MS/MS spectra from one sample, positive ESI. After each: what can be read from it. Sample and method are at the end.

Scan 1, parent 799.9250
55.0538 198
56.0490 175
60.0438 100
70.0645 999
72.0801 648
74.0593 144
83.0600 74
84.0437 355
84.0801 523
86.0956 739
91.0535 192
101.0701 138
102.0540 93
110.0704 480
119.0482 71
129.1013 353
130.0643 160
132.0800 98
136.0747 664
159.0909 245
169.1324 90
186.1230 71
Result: Fragments with one fitting formula: 169.1324 C9H17N2O+, 159.0909 C10H11N2+, 136.0747 C8H10NO+, 132.0800 C9H10N+, 130.0643 C9H8N+, 129.1013 C6H13N2O+, 110.0704 C5H8N3+, 102.0540 C4H8NO2+, 101.0701 C4H9N2O+, 91.0535 C7H7+, 86.0956 C5H12N+, 84.0801 C5H10N+, 84.0437 C4H6NO+, 83.0600 C4H7N2+, 74.0593 C3H8NO+, 72.0801 C4H10N+, 70.0645 C4H8N+, 60.0438 C2H6NO+, 56.0490 C3H6N+, 55.0538 C4H7+. Often a marker: 159.0909 (tryptophan immonium), 136.0747 (tyrosine immonium), 130.0643 (indole methylene); isomers are possible. Retention 12.1 min.

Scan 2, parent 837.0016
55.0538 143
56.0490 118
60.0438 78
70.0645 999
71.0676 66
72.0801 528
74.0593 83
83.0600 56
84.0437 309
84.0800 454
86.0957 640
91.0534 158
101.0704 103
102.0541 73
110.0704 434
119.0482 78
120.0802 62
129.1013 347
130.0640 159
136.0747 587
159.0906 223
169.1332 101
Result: Fragments with one fitting formula: 159.0906 C10H11N2+, 136.0747 C8H10NO+, 130.0640 C9H8N+, 129.1013 C6H13N2O+, 120.0802 C8H10N+, 110.0704 C5H8N3+, 102.0541 C4H8NO2+, 101.0704 C4H9N2O+, 91.0534 C7H7+, 86.0957 C5H12N+, 84.0800 C5H10N+, 84.0437 C4H6NO+, 83.0600 C4H7N2+, 74.0593 C3H8NO+, 72.0801 C4H10N+, 70.0645 C4H8N+, 60.0438 C2H6NO+, 56.0490 C3H6N+, 55.0538 C4H7+. Often a marker: 159.0906 (tryptophan immonium), 136.0747 (tyrosine immonium), 130.0640 (indole methylene); isomers are possible. Retention 12.1 min.

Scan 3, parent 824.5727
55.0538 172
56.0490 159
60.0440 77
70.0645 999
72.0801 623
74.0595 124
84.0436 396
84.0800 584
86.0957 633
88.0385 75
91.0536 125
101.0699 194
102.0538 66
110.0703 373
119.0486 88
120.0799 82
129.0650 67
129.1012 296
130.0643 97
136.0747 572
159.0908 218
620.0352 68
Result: Fragments with one fitting formula: 159.0908 C10H11N2+, 136.0747 C8H10NO+, 130.0643 C9H8N+, 129.1012 C6H13N2O+, 129.0650 C5H9N2O2+, 120.0799 C8H10N+, 110.0703 C5H8N3+, 102.0538 C4H8NO2+, 101.0699 C4H9N2O+, 91.0536 C7H7+, 88.0385 C3H6NO2+, 86.0957 C5H12N+, 84.0800 C5H10N+, 84.0436 C4H6NO+, 74.0595 C3H8NO+, 72.0801 C4H10N+, 70.0645 C4H8N+, 60.0440 C2H6NO+, 56.0490 C3H6N+, 55.0538 C4H7+. Often a marker: 159.0908 (tryptophan immonium), 136.0747 (tyrosine immonium), 110.0703 (histidine immonium); isomers are possible. Retention 12.1 min.

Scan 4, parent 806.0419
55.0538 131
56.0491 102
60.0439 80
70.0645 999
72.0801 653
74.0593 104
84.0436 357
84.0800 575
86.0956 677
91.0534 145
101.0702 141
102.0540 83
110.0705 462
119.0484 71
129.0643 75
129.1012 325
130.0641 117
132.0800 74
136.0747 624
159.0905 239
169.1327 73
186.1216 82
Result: Fragments with one fitting formula: 169.1327 C9H17N2O+, 159.0905 C10H11N2+, 136.0747 C8H10NO+, 132.0800 C9H10N+, 130.0641 C9H8N+, 129.1012 C6H13N2O+, 129.0643 C5H9N2O2+, 110.0705 C5H8N3+, 102.0540 C4H8NO2+, 101.0702 C4H9N2O+, 91.0534 C7H7+, 86.0956 C5H12N+, 84.0800 C5H10N+, 84.0436 C4H6NO+, 74.0593 C3H8NO+, 72.0801 C4H10N+, 70.0645 C4H8N+, 60.0439 C2H6NO+, 56.0491 C3H6N+, 55.0538 C4H7+. Often a marker: 159.0905 (tryptophan immonium), 136.0747 (tyrosine immonium), 110.0705 (histidine immonium); isomers are possible. Retention 12.1 min.

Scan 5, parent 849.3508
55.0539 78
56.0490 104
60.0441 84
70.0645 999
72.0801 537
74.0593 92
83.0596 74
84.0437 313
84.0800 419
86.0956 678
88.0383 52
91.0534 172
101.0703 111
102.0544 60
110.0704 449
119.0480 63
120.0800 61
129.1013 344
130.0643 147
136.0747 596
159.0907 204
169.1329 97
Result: Fragments with one fitting formula: 169.1329 C9H17N2O+, 159.0907 C10H11N2+, 136.0747 C8H10NO+, 130.0643 C9H8N+, 129.1013 C6H13N2O+, 120.0800 C8H10N+, 110.0704 C5H8N3+, 102.0544 C4H8NO2+, 101.0703 C4H9N2O+, 91.0534 C7H7+, 88.0383 C3H6NO2+, 86.0956 C5H12N+, 84.0800 C5H10N+, 84.0437 C4H6NO+, 83.0596 C4H7N2+, 74.0593 C3H8NO+, 72.0801 C4H10N+, 70.0645 C4H8N+, 60.0441 C2H6NO+, 56.0490 C3H6N+, 55.0539 C4H7+. Often a marker: 159.0907 (tryptophan immonium), 136.0747 (tyrosine immonium), 110.0704 (histidine immonium); isomers are possible. Retention 12.1 min.

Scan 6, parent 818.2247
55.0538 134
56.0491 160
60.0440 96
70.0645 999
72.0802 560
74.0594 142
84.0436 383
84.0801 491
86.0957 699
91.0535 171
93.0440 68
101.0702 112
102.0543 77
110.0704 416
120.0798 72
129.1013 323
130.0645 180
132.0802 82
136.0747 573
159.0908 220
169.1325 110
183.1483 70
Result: Fragments with one fitting formula: 169.1325 C9H17N2O+, 159.0908 C10H11N2+, 136.0747 C8H10NO+, 132.0802 C9H10N+, 130.0645 C9H8N+, 129.1013 C6H13N2O+, 120.0798 C8H10N+, 110.0704 C5H8N3+, 102.0543 C4H8NO2+, 101.0702 C4H9N2O+, 93.0440 C5H5N2+, 91.0535 C7H7+, 86.0957 C5H12N+, 84.0801 C5H10N+, 84.0436 C4H6NO+, 74.0594 C3H8NO+, 72.0802 C4H10N+, 70.0645 C4H8N+, 60.0440 C2H6NO+, 56.0491 C3H6N+, 55.0538 C4H7+. Often a marker: 159.0908 (tryptophan immonium), 136.0747 (tyrosine immonium), 130.0645 (indole methylene); isomers are possible. Retention 12.1 min.

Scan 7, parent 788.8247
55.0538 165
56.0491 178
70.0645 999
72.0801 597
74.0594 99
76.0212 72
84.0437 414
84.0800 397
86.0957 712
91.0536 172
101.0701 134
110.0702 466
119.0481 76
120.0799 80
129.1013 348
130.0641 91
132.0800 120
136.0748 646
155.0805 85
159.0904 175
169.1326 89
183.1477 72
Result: Fragments with one fitting formula: 169.1326 C9H17N2O+, 159.0904 C10H11N2+, 155.0805 C7H11N2O2+, 136.0748 C8H10NO+, 132.0800 C9H10N+, 130.0641 C9H8N+, 129.1013 C6H13N2O+, 120.0799 C8H10N+, 110.0702 C5H8N3+, 101.0701 C4H9N2O+, 91.0536 C7H7+, 86.0957 C5H12N+, 84.0800 C5H10N+, 84.0437 C4H6NO+, 74.0594 C3H8NO+, 72.0801 C4H10N+, 70.0645 C4H8N+, 56.0491 C3H6N+, 55.0538 C4H7+. Often a marker: 159.0904 (tryptophan immonium), 136.0748 (tyrosine immonium), 110.0702 (histidine immonium); isomers are possible. Retention 12.1 min.

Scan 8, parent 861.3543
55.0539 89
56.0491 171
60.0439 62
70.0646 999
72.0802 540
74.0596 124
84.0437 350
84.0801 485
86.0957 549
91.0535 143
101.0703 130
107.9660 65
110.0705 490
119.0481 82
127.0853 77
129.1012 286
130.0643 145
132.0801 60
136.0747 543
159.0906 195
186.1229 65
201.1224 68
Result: Fragments with one fitting formula: 159.0906 C10H11N2+, 136.0747 C8H10NO+, 132.0801 C9H10N+, 130.0643 C9H8N+, 129.1012 C6H13N2O+, 110.0705 C5H8N3+, 101.0703 C4H9N2O+, 91.0535 C7H7+, 86.0957 C5H12N+, 84.0801 C5H10N+, 84.0437 C4H6NO+, 74.0596 C3H8NO+, 72.0802 C4H10N+, 70.0646 C4H8N+, 60.0439 C2H6NO+, 56.0491 C3H6N+, 55.0539 C4H7+. Often a marker: 159.0906 (tryptophan immonium), 136.0747 (tyrosine immonium), 110.0705 (histidine immonium); isomers are possible. Retention 12.1 min.

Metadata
Instrument: Orbitrap Fusion Lumos
Run type: blank
Method: C18 HSS T3, positive mode
Title: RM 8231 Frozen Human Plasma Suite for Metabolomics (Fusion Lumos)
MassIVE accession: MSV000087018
